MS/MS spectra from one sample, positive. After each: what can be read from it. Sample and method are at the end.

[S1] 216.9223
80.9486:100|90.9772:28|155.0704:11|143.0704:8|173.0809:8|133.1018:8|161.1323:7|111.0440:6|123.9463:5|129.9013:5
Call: Likely salt cluster ion: C2H2O4ClNa4+. (p = 0.97). tR 15.1 min. Collision energy 25.

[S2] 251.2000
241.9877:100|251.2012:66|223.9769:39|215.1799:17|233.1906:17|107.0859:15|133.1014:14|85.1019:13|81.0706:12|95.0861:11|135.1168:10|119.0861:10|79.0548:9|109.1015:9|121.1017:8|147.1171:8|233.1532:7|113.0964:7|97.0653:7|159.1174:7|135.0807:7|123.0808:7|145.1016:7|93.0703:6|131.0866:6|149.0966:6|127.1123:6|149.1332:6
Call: The ion is C16H27O2+. tR 15.1 min. Collision energy 25.

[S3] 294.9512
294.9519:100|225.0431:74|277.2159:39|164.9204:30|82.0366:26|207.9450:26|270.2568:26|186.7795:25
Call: Likely inorganic or metal-containing ion. This scan alone may not settle the call. (p = 0.78). tR 15.1 min. Collision energy 25.

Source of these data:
Acquired on: Thermo Q Exactive Orbitrap
Method: positive ion mode
Run type: pooled QC
Sample metadata: chromatography: Reversed phase; ACQUITY UPLC CSH C18 (150 x 2.1mm,1.7um); sample source: Renal cancer cells (RCC4) Factor Value[Ion; material: Renal cancer cells (RCC4)
Dataset: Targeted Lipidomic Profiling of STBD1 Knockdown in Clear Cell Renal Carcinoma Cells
